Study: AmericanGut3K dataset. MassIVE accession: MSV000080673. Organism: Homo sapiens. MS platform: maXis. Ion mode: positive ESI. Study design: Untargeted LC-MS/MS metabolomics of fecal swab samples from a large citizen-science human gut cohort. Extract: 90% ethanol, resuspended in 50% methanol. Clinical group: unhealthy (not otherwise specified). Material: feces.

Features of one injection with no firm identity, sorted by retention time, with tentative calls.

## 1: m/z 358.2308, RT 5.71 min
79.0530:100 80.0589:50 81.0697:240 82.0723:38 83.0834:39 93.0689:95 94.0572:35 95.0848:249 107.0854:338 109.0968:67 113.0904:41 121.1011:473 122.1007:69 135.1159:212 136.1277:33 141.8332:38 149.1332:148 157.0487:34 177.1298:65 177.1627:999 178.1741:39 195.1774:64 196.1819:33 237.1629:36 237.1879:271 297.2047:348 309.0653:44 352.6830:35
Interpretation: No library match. Formula: undetermined. Low-mass fragments fit 121.1011 C9H13+, 107.0854 C8H11+, 95.0848 C7H11+.

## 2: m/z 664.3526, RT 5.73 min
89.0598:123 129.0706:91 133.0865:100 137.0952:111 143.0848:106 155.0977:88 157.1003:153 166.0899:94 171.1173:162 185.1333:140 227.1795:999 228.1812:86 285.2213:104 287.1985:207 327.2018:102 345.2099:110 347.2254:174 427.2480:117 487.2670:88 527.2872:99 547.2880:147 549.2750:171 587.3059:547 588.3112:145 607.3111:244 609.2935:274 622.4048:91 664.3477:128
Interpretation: Ion formula probably C31H54NO14+. This ion alone may not settle the call. Confidence 0.77.

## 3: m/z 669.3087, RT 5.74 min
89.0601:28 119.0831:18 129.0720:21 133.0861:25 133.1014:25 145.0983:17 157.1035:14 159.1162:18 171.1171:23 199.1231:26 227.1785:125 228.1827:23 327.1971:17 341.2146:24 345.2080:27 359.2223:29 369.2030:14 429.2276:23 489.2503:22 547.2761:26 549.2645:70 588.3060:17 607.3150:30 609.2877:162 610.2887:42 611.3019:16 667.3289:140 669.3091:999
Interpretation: Peaks explained: 359.2223 C22H31O4+, 227.1785 C17H23+. Ion formula probably C31H50NaO14+. Confidence 0.71.

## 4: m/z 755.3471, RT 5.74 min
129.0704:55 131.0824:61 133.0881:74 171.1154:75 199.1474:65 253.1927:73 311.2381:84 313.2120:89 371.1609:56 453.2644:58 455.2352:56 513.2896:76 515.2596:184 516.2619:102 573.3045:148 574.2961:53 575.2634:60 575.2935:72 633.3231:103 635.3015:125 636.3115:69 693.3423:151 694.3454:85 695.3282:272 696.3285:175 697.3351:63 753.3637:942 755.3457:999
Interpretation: Ion formula probably C35H56NaO16+. This ion alone may not settle the call. Confidence 0.63.

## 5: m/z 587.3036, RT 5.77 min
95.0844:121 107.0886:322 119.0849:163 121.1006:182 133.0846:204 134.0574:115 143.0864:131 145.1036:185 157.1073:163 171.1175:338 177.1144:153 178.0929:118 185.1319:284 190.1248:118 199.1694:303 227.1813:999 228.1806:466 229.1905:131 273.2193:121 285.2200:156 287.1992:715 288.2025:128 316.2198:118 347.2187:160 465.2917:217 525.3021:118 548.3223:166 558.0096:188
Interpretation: Ion formula probably C29H47O12+. A better scan would help confirm this.

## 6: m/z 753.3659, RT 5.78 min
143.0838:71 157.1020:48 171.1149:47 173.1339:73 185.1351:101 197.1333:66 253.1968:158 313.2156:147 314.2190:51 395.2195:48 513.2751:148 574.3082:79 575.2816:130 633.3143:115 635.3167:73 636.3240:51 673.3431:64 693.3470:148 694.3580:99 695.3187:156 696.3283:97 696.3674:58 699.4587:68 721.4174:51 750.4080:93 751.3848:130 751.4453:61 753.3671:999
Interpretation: Ion formula probably C36H58NaO15+. A better scan would help confirm this.

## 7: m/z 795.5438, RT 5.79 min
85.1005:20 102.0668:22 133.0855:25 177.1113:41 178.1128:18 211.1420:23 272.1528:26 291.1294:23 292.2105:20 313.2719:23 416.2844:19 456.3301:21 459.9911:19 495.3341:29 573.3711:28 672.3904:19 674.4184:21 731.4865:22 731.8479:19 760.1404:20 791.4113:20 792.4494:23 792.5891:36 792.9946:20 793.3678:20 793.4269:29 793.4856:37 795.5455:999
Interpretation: Ion formula probably C39H80NaO14+. This ion alone may not settle the call.

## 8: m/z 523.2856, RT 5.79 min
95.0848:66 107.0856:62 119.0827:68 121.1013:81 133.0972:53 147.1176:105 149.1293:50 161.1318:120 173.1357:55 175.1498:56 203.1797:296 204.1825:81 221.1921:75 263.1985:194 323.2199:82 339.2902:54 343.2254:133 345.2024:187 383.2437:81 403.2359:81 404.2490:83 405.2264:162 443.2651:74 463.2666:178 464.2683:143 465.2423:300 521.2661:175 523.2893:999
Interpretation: Fragments: 465.2423 C23H38NaO8+, 345.2024 C19H30NaO4+, 203.1797 C15H23+. Ion C26H44NaO9+, likely [M+Na]+ of C26H44O9; structure open. Confidence 0.82.

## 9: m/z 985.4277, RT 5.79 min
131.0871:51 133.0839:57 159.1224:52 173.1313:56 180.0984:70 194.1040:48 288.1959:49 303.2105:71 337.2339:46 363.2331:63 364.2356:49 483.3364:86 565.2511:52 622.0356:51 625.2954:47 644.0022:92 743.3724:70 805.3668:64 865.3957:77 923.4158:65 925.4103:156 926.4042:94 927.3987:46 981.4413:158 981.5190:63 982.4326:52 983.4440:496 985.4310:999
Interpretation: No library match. Formula: undetermined. Low-mass fragments fit 173.1313 C13H17+, 159.1224 C6H15N4O+.

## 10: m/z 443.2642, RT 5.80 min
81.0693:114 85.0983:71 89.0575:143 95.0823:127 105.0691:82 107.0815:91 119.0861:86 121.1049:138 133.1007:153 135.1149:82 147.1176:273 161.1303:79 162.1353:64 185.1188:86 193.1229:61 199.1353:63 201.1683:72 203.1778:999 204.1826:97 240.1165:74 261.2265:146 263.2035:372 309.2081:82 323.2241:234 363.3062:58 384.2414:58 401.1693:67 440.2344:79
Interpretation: The ion is C23H39O8+. A better scan would help confirm this.

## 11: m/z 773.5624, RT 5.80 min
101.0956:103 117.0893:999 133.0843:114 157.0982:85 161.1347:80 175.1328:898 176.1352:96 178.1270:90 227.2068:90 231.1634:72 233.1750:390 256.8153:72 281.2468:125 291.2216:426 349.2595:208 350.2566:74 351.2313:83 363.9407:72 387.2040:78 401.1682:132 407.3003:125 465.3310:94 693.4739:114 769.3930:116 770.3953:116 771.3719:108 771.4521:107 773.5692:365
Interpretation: Fragment formulas: 233.1750 C12H25O4+, 175.1328 C9H19O3+. Ion formula probably C39H81O14+.

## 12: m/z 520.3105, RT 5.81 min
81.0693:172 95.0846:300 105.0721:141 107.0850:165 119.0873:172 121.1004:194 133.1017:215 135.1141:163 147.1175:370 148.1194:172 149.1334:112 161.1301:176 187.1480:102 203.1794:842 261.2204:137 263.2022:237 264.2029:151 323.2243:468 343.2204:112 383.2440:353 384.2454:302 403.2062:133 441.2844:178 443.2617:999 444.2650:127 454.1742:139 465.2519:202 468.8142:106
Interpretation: The ion is C25H46NO10+. A better scan would help confirm this. Confidence 0.92.

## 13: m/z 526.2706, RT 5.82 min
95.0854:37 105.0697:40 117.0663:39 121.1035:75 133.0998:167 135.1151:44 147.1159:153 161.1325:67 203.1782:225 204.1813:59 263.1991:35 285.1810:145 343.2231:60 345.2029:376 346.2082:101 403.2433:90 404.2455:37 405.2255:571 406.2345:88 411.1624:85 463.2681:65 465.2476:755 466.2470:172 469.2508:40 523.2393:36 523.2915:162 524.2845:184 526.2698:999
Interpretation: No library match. Formula: undetermined. Precursor loses C2H4O2 to 466.2470. Low-mass fragments fit 161.1325 C12H17+, 147.1159 C11H15+, 105.0697 C8H9+.

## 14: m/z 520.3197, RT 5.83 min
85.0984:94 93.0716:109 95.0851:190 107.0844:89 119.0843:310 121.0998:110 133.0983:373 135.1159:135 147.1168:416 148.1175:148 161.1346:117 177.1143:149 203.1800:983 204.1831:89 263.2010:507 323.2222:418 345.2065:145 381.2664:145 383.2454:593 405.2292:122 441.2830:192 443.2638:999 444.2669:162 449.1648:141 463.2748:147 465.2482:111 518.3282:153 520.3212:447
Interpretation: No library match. Formula: undetermined. Low-mass fragments fit 147.1168 C11H15+, 119.0843 C9H11+, 95.0851 C7H11+.

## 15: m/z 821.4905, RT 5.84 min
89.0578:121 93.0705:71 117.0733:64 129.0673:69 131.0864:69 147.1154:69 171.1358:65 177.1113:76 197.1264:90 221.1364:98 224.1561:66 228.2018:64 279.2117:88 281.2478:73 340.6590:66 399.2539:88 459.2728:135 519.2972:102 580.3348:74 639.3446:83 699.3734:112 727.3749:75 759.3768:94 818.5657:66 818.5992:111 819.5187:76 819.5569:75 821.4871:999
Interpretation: Ion formula probably C39H74NaO16+. This ion alone may not settle the call.

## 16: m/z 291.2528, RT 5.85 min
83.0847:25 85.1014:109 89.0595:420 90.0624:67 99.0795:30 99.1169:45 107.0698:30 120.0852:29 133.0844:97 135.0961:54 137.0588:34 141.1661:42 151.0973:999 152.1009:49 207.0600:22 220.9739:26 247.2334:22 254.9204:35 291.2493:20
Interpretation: The ion is C16H35O4+. A better scan would help confirm this.

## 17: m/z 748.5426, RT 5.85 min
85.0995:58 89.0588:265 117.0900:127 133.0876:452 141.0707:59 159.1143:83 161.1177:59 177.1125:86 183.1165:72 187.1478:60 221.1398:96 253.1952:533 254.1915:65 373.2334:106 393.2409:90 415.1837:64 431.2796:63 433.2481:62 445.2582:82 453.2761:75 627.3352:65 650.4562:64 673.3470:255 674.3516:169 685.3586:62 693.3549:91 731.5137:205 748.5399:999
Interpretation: Main product ions: 731.5137 C36H75O14+, 253.1952 C19H25+, 117.0900 C6H13O2+, 89.0588 C4H9O2+. Ion formula probably C36H78NO14+. Confidence 0.57.

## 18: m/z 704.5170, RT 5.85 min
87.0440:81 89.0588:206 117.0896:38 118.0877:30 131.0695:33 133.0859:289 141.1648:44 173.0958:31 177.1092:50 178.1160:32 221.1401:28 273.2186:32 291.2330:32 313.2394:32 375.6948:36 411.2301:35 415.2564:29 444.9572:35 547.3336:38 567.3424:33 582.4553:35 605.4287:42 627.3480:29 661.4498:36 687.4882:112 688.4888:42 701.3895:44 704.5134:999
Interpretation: Assigned ions: 687.4882 C34H71O13+, 89.0588 C4H9O2+, 87.0440 C4H7O2+. Ion formula probably C34H74NO13+. Confidence 0.61.
Candidates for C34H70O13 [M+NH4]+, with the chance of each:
CCCCCCCCCCOCCOCCOCCOCCOCCOCCOCCOCCOCCOCCOCCOCCO, p=0.10
none of these, p=0.90

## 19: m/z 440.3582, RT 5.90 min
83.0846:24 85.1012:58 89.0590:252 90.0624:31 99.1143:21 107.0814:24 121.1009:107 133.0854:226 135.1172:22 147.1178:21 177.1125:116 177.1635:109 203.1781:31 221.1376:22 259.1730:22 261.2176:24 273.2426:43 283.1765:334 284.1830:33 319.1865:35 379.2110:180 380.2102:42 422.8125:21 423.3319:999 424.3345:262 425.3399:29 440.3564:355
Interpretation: Ion C22H50NO7+, likely [M+NH4]+ of C22H46O7; structure open. Likely class: Organooxygen compounds. A better scan would help confirm this. Confidence 0.92.
Candidates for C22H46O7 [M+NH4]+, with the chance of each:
CCCCCCCCCCOCCOCCOCCOCCOCCOCCO, p=0.37
CCCCCCCCC(C)OCCOCCOCCOCCOCCOCCO (in silico), p=0.04
CCCCCC(CCC)COCCOCCOCCOCCOCCOCCO, p=0.04
none of these, p=0.55
